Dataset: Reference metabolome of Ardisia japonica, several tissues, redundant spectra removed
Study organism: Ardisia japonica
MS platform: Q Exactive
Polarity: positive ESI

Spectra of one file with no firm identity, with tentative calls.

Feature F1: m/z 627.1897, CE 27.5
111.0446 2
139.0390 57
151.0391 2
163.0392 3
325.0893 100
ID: Best ion formula, uncertain: C26H36NaO16+.
Assigned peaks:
m/z 139.0390 C7H7O3+
m/z 325.0893 C13H18NaO8+

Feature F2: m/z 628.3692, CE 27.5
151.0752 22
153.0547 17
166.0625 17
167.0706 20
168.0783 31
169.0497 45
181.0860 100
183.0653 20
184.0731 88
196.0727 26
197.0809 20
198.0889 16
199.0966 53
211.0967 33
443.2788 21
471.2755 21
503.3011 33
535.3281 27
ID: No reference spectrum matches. Formula: undetermined. By mass alone: 169.0497 C8H9O4+, 167.0706 C9H11O3+, 153.0547 C8H9O3+.

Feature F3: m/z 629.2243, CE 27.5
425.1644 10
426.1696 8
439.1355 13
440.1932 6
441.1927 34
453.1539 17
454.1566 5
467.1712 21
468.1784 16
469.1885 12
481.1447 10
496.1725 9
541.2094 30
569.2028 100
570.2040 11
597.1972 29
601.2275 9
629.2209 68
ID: Best ion formula, uncertain: C33H33N4O9+.
Assigned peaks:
m/z 425.1644 C30H21N2O+
m/z 426.1696 C27H24NO4+
m/z 441.1927 C26H25N4O3+
m/z 453.1539 C25H25O8+
m/z 467.1712 C27H23N4O4+
m/z 496.1725 C25H26N3O8+
m/z 541.2094 C30H29N4O6+ (loss of C3H4O3)
m/z 569.2028 C31H29N4O7+ (loss of C2H4O2)
m/z 597.1972 C32H29N4O8+ (loss of CH4O)
m/z 629.2209 precursor

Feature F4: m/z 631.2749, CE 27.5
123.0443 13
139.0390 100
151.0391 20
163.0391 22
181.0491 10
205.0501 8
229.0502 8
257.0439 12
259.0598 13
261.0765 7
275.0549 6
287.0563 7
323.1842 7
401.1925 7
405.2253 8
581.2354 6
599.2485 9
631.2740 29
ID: Likely formula C33H42O12 ([M+H]+, ion C33H43O12+).
Assigned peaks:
m/z 123.0443 C7H7O2+
m/z 139.0390 C7H7O3+
m/z 151.0391 C8H7O3+
m/z 163.0391 C9H7O3+
m/z 181.0491 C9H9O4+
m/z 205.0501 C11H9O4+
m/z 229.0502 C13H9O4+
m/z 257.0439 C14H9O5+
m/z 259.0598 C14H11O5+
m/z 261.0765 C14H13O5+
m/z 275.0549 C14H11O6+
m/z 599.2485 C32H39O11+ (loss of CH4O)
m/z 631.2740 precursor

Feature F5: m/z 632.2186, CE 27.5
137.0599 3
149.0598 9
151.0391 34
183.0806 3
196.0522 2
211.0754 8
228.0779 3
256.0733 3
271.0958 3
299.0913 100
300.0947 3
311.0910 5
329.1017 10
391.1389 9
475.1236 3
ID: Likely formula C27H34O16 ([M+NH4]+, ion C27H38NO16+).
Assigned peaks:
m/z 149.0598 C9H9O2+
m/z 151.0391 C8H7O3+
m/z 211.0754 C14H11O2+
m/z 299.0913 C17H15O5+
m/z 311.0910 C18H15O5+
m/z 329.1017 C18H17O6+
m/z 391.1389 C20H23O8+

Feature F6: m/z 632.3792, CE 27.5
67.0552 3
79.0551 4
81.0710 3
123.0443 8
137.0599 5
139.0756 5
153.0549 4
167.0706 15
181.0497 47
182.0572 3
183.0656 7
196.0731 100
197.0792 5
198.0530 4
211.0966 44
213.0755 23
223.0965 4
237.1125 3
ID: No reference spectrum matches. Tentative formulas, best first: C35H54NO9+ (score 0.68, explains 83%). If C35H54NO9+: peaks explained: 223.0965 C12H15O4+, 213.0755 C10H13O5+, 211.0966 C11H15O4+, 183.0656 C9H11O4+, 181.0497 C9H9O4+, 167.0706 C9H11O3+, 153.0549 C8H9O3+, 139.0756 C8H11O2+, 137.0599 C8H9O2+, 123.0443 C7H7O2+.

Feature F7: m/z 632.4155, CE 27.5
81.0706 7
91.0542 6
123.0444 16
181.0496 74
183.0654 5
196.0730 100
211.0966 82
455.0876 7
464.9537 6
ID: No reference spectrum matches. Tentative formulas, best first: C36H58NO8+ (score 0.71, explains 83%). If C36H58NO8+: fragments: 211.0966 C11H15O4+, 183.0654 C9H11O4+, 181.0496 C9H9O4+, 123.0444 C7H7O2+, 91.0542 C7H7+, 81.0706 C6H9+.

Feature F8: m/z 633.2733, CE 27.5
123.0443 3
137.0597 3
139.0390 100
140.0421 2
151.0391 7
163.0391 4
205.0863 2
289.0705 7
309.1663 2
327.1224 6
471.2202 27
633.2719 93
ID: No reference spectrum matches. Tentative formulas, best first: C27H46NaO15+ (score 0.33, explains 91%). Neutral losses: C6H10O5 to 471.2202. By mass alone: 139.0390 C7H7O3+.

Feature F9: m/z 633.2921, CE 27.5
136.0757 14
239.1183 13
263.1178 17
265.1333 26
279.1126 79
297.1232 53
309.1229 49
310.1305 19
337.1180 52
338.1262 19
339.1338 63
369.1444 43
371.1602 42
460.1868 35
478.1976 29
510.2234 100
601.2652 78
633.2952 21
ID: Tentatively C=CC1=C(C)C(Cc2[nH]c(C3c4[nH]c(CC5NC(=O)C(C)=C5CCO)c(C)c4C(=O)C3C(=O)OC)c(CCC(=O)O)c2C)NC1=O (C34H40N4O8, [M+H]+). Likely class: Tetrapyrroles and derivatives.
Chance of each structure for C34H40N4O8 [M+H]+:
C=CC1=C(C)C(Cc2[nH]c(C3c4[nH]c(CC5NC(=O)C(C)=C5CCO)c(C)c4C(=O)C3C(=O)OC)c(CCC(=O)O)c2C)NC1=O, p=0.58
something else, p=0.42
Assigned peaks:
m/z 136.0757 C8H10NO+
m/z 239.1183 C15H15N2O+
m/z 263.1178 C17H15N2O+
m/z 265.1333 C17H17N2O+
m/z 279.1126 C17H15N2O2+
m/z 297.1232 C17H17N2O3+
m/z 309.1229 C18H17N2O3+
m/z 310.1305 C18H18N2O3+•
m/z 337.1180 C19H17N2O4+
m/z 338.1262 C19H18N2O4+•
m/z 339.1338 C19H19N2O4+
m/z 369.1444 C20H21N2O5+
m/z 371.1602 C20H23N2O5+
m/z 460.1868 C26H26N3O5+
m/z 478.1976 C26H28N3O6+
m/z 510.2234 C27H32N3O7+
m/z 601.2652 C33H37N4O7+ (loss of CH4O)
m/z 633.2952 precursor

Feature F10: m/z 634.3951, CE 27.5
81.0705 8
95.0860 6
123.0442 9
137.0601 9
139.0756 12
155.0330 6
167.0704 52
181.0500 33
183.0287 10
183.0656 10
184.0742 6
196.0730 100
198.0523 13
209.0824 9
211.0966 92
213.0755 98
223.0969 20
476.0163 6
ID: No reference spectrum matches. Tentative formulas, best first: C35H56NO9+ (score 0.70, explains 79%). If C35H56NO9+: fragments: 223.0969 C12H15O4+, 213.0755 C10H13O5+, 211.0966 C11H15O4+, 183.0656 C9H11O4+, 183.0287 C8H7O5+, 181.0500 C9H9O4+, 167.0704 C9H11O3+, 139.0756 C8H11O2+, 137.0601 C8H9O2+, 123.0442 C7H7O2+, 95.0860 C7H11+, 81.0705 C6H9+.

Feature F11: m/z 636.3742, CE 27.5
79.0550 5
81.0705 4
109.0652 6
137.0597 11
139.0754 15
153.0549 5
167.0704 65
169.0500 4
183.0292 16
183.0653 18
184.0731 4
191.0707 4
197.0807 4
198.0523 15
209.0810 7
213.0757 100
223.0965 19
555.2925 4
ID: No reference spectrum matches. Tentative formulas, best first: C34H54NO10+ (score 0.75, explains 88%). If right, neutral C34H50O10, [M+NH4]+. If C34H54NO10+: main product ions: 223.0965 C12H15O4+, 213.0757 C10H13O5+, 209.0810 C11H13O4+, 183.0653 C9H11O4+, 183.0292 C8H7O5+, 167.0704 C9H11O3+, 153.0549 C8H9O3+, 139.0754 C8H11O2+, 137.0597 C8H9O2+, 109.0652 C7H9O+, 79.0550 C6H7+.

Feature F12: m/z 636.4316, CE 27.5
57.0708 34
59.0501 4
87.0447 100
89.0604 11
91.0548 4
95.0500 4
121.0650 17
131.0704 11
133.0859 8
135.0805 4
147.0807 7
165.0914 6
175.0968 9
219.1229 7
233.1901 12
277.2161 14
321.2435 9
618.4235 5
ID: Best ion formula, uncertain: C32H62NO11+.
Assigned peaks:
m/z 57.0708 C4H9+
m/z 59.0501 C3H7O+
m/z 87.0447 C4H7O2+
m/z 89.0604 C4H9O2+
m/z 95.0500 C6H7O+
m/z 121.0650 C8H9O+
m/z 131.0704 C6H11O3+
m/z 133.0859 C6H13O3+
m/z 147.0807 C10H11O+
m/z 165.0914 C10H13O2+
m/z 175.0968 C8H15O4+
m/z 219.1229 C10H19O5+
m/z 233.1901 C16H25O+
m/z 277.2161 C18H29O2+
m/z 321.2435 C20H33O3+
m/z 618.4235 C32H60NO10+ (loss of H2O)

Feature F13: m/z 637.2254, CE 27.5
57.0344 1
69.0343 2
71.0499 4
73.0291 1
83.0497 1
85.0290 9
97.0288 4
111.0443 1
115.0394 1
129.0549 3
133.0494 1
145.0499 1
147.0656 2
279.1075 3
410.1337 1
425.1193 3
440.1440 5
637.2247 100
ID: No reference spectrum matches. Formula: undetermined. By mass alone: 147.0656 C6H11O4+, 145.0499 C6H9O4+, 133.0494 C5H9O4+, 129.0549 C6H9O3+, 115.0394 C5H7O3+, 111.0443 C6H7O2+, 97.0288 C5H5O2+, 85.0290 C4H5O2+, 83.0497 C5H7O+.

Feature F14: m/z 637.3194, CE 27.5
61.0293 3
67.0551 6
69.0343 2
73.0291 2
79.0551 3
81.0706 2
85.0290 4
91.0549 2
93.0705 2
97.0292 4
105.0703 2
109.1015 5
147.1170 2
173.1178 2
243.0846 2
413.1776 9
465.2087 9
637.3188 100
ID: Likely formula C31H50O12 ([M+Na]+, ion C31H50NaO12+).
Assigned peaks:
m/z 61.0293 C2H5O2+
m/z 67.0551 C5H7+
m/z 69.0343 C4H5O+
m/z 73.0291 C3H5O2+
m/z 79.0551 C6H7+
m/z 81.0706 C6H9+
m/z 85.0290 C4H5O2+
m/z 91.0549 C7H7+
m/z 93.0705 C7H9+
m/z 97.0292 C5H5O2+
m/z 105.0703 C8H9+
m/z 109.1015 C8H13+
m/z 147.1170 C11H15+
m/z 173.1178 C9H17O3+
m/z 243.0846 C9H16NaO6+
m/z 413.1776 C18H30NaO9+
m/z 465.2087 C22H34NaO9+
m/z 637.3188 precursor

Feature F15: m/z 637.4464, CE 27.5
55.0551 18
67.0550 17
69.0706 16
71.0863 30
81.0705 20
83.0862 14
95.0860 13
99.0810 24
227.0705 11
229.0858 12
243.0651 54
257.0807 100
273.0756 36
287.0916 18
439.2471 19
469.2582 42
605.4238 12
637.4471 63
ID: Likely formula C40H60O6 ([M+H]+, ion C40H61O6+).
Assigned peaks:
m/z 55.0551 C4H7+
m/z 67.0550 C5H7+
m/z 69.0706 C5H9+
m/z 71.0863 C5H11+
m/z 81.0705 C6H9+
m/z 83.0862 C6H11+
m/z 95.0860 C7H11+
m/z 99.0810 C6H11O+
m/z 227.0705 C14H11O3+
m/z 229.0858 C14H13O3+
m/z 243.0651 C14H11O4+
m/z 257.0807 C15H13O4+
m/z 273.0756 C15H13O5+
m/z 287.0916 C16H15O5+
m/z 439.2471 C27H35O5+
m/z 469.2582 C28H37O6+
m/z 637.4471 precursor

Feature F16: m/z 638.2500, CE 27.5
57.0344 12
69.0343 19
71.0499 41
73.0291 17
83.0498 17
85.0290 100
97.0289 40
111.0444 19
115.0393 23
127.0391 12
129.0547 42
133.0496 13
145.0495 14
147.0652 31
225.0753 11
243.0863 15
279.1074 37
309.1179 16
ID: Tentatively CC1OC(OCC2OC(O)C(OC3OC(CO)C(O)C(O)C3O)C(O)C2OC2OCC(O)C(O)C2O)C(O)C(O)C1O or a related isomer (C23H40O19, [M+NH4]+).
Assigned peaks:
m/z 57.0344 C3H5O+
m/z 69.0343 C4H5O+
m/z 71.0499 C4H7O+
m/z 73.0291 C3H5O2+
m/z 83.0498 C5H7O+
m/z 85.0290 C4H5O2+
m/z 97.0289 C5H5O2+
m/z 111.0444 C6H7O2+
m/z 115.0393 C5H7O3+
m/z 127.0391 C6H7O3+
m/z 129.0547 C6H9O3+
m/z 133.0496 C5H9O4+
m/z 145.0495 C6H9O4+
m/z 147.0652 C6H11O4+
m/z 225.0753 C11H13O5+
m/z 243.0863 C11H15O6+
m/z 279.1074 C11H19O8+
m/z 309.1179 C12H21O9+

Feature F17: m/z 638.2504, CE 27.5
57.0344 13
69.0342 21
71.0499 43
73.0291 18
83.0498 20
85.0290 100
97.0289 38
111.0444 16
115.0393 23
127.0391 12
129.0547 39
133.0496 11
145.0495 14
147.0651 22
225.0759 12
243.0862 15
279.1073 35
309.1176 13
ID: Tentatively CC1OC(OCC2OC(O)C(OC3OC(CO)C(O)C(O)C3O)C(O)C2OC2OCC(O)C(O)C2O)C(O)C(O)C1O or a related isomer (C23H40O19, [M+NH4]+).
Assigned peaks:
m/z 57.0344 C3H5O+
m/z 69.0342 C4H5O+
m/z 71.0499 C4H7O+
m/z 73.0291 C3H5O2+
m/z 83.0498 C5H7O+
m/z 85.0290 C4H5O2+
m/z 97.0289 C5H5O2+
m/z 111.0444 C6H7O2+
m/z 115.0393 C5H7O3+
m/z 127.0391 C6H7O3+
m/z 129.0547 C6H9O3+
m/z 133.0496 C5H9O4+
m/z 145.0495 C6H9O4+
m/z 147.0651 C6H11O4+
m/z 225.0759 C11H13O5+
m/z 243.0862 C11H15O6+
m/z 279.1073 C11H19O8+
m/z 309.1176 C12H21O9+

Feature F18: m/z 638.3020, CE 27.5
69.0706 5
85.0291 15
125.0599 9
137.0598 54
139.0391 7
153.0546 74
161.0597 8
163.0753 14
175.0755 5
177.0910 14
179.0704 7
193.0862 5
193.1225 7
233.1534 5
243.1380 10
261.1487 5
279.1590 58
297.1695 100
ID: Likely formula C28H44O15 ([M+NH4]+, ion C28H48NO15+).
Assigned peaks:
m/z 69.0706 C5H9+
m/z 85.0291 C4H5O2+
m/z 125.0599 C7H9O2+
m/z 137.0598 C8H9O2+
m/z 139.0391 C7H7O3+
m/z 153.0546 C8H9O3+
m/z 161.0597 C10H9O2+
m/z 163.0753 C10H11O2+
m/z 175.0755 C11H11O2+
m/z 177.0910 C11H13O2+
m/z 179.0704 C10H11O3+
m/z 193.0862 C11H13O3+
m/z 193.1225 C12H17O2+
m/z 233.1534 C15H21O2+
m/z 243.1380 C16H19O2+
m/z 261.1487 C16H21O3+
m/z 279.1590 C16H23O4+
m/z 297.1695 C16H25O5+

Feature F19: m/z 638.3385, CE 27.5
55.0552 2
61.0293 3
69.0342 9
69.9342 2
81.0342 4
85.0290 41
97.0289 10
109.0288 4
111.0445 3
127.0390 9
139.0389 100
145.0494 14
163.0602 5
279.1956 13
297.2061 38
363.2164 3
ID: Best ion formula, uncertain: C29H52NO14+.
Assigned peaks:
m/z 69.0342 C4H5O+
m/z 81.0342 C5H5O+
m/z 85.0290 C4H5O2+
m/z 97.0289 C5H5O2+
m/z 109.0288 C6H5O2+
m/z 127.0390 C6H7O3+
m/z 139.0389 C7H7O3+
m/z 145.0494 C6H9O4+
m/z 163.0602 C6H11O5+
m/z 279.1956 C17H27O3+
m/z 297.2061 C17H29O4+

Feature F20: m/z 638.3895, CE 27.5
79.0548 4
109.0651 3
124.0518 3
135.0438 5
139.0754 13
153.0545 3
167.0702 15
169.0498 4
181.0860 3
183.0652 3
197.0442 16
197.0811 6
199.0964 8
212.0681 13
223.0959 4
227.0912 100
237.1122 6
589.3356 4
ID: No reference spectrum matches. Tentative formulas, best first: C34H56NO10+ (score 0.81, explains 100%). If right, neutral C34H52O10, [M+NH4]+. If C34H56NO10+: fragment formulas: 589.3356 C33H49O9+, 237.1122 C13H17O4+, 227.0912 C11H15O5+, 199.0964 C10H15O4+, 197.0811 C10H13O4+, 197.0442 C9H9O5+, 167.0702 C9H11O3+, 139.0754 C8H11O2+, 135.0438 C8H7O2+.

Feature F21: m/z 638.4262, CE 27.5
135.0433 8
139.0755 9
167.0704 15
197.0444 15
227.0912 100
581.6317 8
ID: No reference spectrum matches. Tentative formulas, best first: C35H60NO9+ (score 0.70, explains 79%). If C35H60NO9+: assigned ions: 227.0912 C11H15O5+, 197.0444 C9H9O5+, 167.0704 C9H11O3+, 139.0755 C8H11O2+, 135.0433 C8H7O2+.

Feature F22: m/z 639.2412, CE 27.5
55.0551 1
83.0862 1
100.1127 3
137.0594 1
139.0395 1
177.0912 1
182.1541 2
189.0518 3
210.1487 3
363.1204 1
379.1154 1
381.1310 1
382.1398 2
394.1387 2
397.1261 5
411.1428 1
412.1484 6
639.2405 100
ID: Best ion formula, uncertain: C32H40NaO12+.
Assigned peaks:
m/z 55.0551 C4H7+
m/z 83.0862 C6H11+
m/z 137.0594 C8H9O2+
m/z 139.0395 C7H7O3+
m/z 177.0912 C11H13O2+
m/z 189.0518 C9H10NaO3+
m/z 363.1204 C20H20NaO5+
m/z 379.1154 C20H20NaO6+
m/z 381.1310 C20H22NaO6+
m/z 382.1398 C20H23NaO6+•
m/z 394.1387 C21H23NaO6+•
m/z 397.1261 C20H22NaO7+
m/z 412.1484 C21H25NaO7+•
m/z 639.2405 precursor

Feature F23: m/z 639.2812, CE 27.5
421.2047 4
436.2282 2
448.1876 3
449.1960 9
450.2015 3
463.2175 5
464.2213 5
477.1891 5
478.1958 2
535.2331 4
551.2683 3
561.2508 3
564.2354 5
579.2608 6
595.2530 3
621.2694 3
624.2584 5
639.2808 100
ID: Likely formula C36H38N4O7 ([M+H]+, ion C36H39N4O7+).
Assigned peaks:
m/z 421.2047 C29H27NO2+•
m/z 436.2282 C30H30NO2+
m/z 448.1876 C25H26N3O5+
m/z 464.2213 C31H30NO3+
m/z 477.1891 C26H27N3O6+•
m/z 535.2331 C32H31N4O4+
m/z 551.2683 C35H37NO5+•
m/z 561.2508 C34H33N4O4+ (loss of C2H6O3)
m/z 564.2354 C33H32N4O5+•
m/z 579.2608 C34H35N4O5+ (loss of C2H4O2)
m/z 621.2694 C36H37N4O6+ (loss of H2O)
m/z 624.2584 C35H36N4O7+•
m/z 639.2808 precursor

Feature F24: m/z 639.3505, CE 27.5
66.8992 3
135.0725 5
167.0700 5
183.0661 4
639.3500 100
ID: Best ion formula, uncertain: C35H52NaO9+.
Assigned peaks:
m/z 167.0700 C9H11O3+
m/z 183.0661 C9H11O4+
m/z 639.3500 precursor

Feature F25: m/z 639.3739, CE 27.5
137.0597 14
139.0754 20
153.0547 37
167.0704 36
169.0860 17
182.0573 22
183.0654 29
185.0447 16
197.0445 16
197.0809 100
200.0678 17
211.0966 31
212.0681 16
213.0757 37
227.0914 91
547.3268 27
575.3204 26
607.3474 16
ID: Best ion formula, uncertain: C34H55O11+.
Assigned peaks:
m/z 137.0597 C8H9O2+
m/z 139.0754 C8H11O2+
m/z 153.0547 C8H9O3+
m/z 167.0704 C9H11O3+
m/z 169.0860 C9H13O3+
m/z 182.0573 C9H10O4+•
m/z 183.0654 C9H11O4+
m/z 185.0447 C8H9O5+
m/z 197.0445 C9H9O5+
m/z 197.0809 C10H13O4+
m/z 200.0678 C9H12O5+•
m/z 211.0966 C11H15O4+
m/z 212.0681 C10H12O5+•
m/z 213.0757 C10H13O5+
m/z 227.0914 C11H15O5+
m/z 547.3268 C31H47O8+ (loss of C3H8O3)
m/z 575.3204 C32H47O9+ (loss of C2H8O2)
m/z 607.3474 C33H51O10+ (loss of CH4O)
